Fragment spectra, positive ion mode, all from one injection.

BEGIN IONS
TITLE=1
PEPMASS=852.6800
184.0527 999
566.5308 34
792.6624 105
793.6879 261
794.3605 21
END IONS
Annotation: A weak lead: PC O-42:4, C50H94NO7P, [M+H]+. This scan alone may not settle the call. Confidence 0.51. RT = 1454 s.
Annotated peaks: 792.6624: C48H91NO5P+ (C2H4O2 lost)

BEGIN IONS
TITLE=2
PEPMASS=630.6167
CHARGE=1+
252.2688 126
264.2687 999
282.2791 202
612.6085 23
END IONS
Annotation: A weak lead: Cer 42:2;O2, C42H81NO3, [M+H-H2O]+. Confidence 0.67. RT = 1464 s.
Annotated peaks: 252.2688: C17H34N+; 264.2687: C18H34N+; 282.2791: C18H36NO+

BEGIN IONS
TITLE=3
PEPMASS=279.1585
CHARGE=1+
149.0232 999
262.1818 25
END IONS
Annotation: C16H23O4+; most likely C16H22O4 as [M+H]+. No structure assigned. Class: Benzene and substituted derivatives. Confidence 0.77. RT = 1477 s.
Annotated peaks: 149.0232: C8H5O3+ (C8H18O lost)
Candidates for C16H22O4 [M+H]+, with the chance of each: Dibutyl phthalate, CCCCOC(=O)c1ccccc1C(=O)OCCCC, p=27%; Diisobutyl phthalate, CC(C)COC(=O)c1ccccc1C(=O)OCC(C)C, p=8%; Octyl hydrogen phthalate, CCCCCCCCOC(=O)c1ccccc1C(=O)O, p=7%; not listed, p=58%

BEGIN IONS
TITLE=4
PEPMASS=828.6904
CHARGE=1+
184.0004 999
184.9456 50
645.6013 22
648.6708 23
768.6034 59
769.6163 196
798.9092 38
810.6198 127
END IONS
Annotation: Best ion formula, uncertain: C48H94NO9+. Another ion of the same compound would help confirm this. Confidence 0.75. RT = 1452 s.
Annotated peaks: 184.0004: C7H4O6+•; 769.6163: C45H85O9+ (C3H9N lost)

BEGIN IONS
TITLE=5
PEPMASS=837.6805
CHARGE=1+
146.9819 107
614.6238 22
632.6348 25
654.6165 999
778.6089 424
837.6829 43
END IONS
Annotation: Probably SM 42:1;O2, C47H95N2O6P, as [M+Na]+. Confidence 0.83. RT = 1476 s.
Annotated peaks: 146.9819: C2H5NaO4P+; 778.6089: C44H86NNaO6P+ (C3H9N lost); 837.6829: C47H95N2NaO6P+ precursor

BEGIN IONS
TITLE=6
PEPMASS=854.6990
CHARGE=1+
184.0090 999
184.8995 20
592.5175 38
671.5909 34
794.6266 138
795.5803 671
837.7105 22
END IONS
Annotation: Best ion formula, uncertain: C50H97NO7P+. This scan alone may not settle the call. RT = 1456 s

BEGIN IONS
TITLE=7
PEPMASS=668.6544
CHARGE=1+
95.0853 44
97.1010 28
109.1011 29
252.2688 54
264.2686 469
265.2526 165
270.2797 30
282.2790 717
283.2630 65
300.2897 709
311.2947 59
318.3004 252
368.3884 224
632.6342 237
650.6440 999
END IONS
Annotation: Probably Cer 42:0;O3, C42H85NO4, as [M+H]+. Confidence 0.72. RT = 1491 s.
Annotated peaks: 95.0853: C7H11+; 252.2688: C17H34N+; 264.2686: C18H34N+; 265.2526: C18H33O+; 282.2790: C18H36NO+; 283.2630: C18H35O2+; 300.2897: C18H38NO2+; 311.2947: C20H39O2+; 318.3004: C18H40NO3+; 368.3884: C24H50NO+; 632.6342: C42H82NO2+ (2 H2O lost); 650.6440: C42H84NO3+ (H2O lost)

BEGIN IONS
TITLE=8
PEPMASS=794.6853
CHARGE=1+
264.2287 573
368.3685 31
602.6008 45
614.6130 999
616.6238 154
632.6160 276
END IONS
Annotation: Composition C48H92NO7+; not identified further. This scan alone may not settle the call. RT = 1465 s

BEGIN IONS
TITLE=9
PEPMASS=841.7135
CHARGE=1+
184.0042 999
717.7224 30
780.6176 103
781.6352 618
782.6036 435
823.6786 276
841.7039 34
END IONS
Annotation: Best ion formula, uncertain: C49H98N2O6P+. This scan alone may not settle the call. RT = 1463 s

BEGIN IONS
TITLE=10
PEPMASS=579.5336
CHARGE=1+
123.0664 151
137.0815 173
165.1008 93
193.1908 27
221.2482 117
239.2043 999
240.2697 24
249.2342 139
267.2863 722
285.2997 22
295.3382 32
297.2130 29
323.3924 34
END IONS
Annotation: Composition C37H71O4+; not identified further. This scan alone may not settle the call. RT = 1451 s

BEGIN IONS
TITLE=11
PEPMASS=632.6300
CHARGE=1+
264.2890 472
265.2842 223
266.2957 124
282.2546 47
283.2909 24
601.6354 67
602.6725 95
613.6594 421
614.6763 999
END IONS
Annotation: Composition C42H82NO2+; not identified further. This scan alone may not settle the call. Some main peaks are unassigned, so the spectrum may be mixed. RT = 1468 s

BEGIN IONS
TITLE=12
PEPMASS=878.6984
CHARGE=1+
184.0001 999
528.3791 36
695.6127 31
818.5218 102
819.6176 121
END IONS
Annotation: A weak lead: PC O-44:5, C52H96NO7P, [M+H]+. This scan alone may not settle the call. Confidence 0.70. RT = 1456 s.
Annotated peaks: 184.0001: C3H7NO6P+

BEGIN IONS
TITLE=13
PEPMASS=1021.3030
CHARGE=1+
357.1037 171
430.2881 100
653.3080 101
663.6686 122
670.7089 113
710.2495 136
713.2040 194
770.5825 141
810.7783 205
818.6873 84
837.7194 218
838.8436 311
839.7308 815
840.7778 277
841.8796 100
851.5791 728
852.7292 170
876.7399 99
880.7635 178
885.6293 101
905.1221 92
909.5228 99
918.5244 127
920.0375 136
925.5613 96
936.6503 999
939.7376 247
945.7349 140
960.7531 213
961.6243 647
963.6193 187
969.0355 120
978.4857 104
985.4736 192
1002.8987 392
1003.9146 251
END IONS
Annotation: Best ion formula, uncertain: C47H54N2NaO22+. Another ion of the same compound would help confirm this. Some main peaks are unassigned, so the spectrum may be mixed. RT = 1480 s

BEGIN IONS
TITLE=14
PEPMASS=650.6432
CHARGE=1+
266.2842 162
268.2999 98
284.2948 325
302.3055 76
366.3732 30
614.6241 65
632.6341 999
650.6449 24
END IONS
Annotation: A weak lead: Cer 42:1;O2, C42H83NO3, [M+H]+. Confidence 0.67. RT = 1484 s.
Annotated peaks: 266.2842: C18H36N+; 268.2999: C18H38N+; 284.2948: C18H38NO+; 302.3055: C18H40NO2+; 614.6241: C42H80NO+ (2 H2O lost); 632.6341: C42H82NO2+ (H2O lost); 650.6449: C42H84NO3+ precursor

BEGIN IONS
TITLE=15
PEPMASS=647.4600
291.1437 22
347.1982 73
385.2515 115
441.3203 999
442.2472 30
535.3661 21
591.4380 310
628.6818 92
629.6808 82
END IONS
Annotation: Best ion formula, uncertain: C42H64O3P+. This scan alone may not settle the call. RT = 1483 s

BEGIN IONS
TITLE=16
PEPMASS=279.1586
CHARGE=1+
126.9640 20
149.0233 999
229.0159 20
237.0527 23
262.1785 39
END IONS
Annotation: C16H23O4+; most likely C16H22O4 as [M+H]+. No structure assigned. Class: Benzene and substituted derivatives. Confidence 0.86. RT = 1452 s.
Annotated peaks: 149.0233: C8H5O3+ (C8H18O lost)
Candidates for C16H22O4 [M+H]+, with the chance of each: Diisobutyl phthalate, CC(C)COC(=O)c1ccccc1C(=O)OCC(C)C, p=29%; Dibutyl phthalate, CCCCOC(=O)c1ccccc1C(=O)OCCCC, p=8%; Octyl hydrogen phthalate, CCCCCCCCOC(=O)c1ccccc1C(=O)O, p=6%; MEHP, CCCCC(CC)COC(=O)c1ccccc1C(=O)O, p=6%; not listed, p=51%

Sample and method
Organism or sample type: Homo sapiens
MS platform: LTQ Velos ETD
Study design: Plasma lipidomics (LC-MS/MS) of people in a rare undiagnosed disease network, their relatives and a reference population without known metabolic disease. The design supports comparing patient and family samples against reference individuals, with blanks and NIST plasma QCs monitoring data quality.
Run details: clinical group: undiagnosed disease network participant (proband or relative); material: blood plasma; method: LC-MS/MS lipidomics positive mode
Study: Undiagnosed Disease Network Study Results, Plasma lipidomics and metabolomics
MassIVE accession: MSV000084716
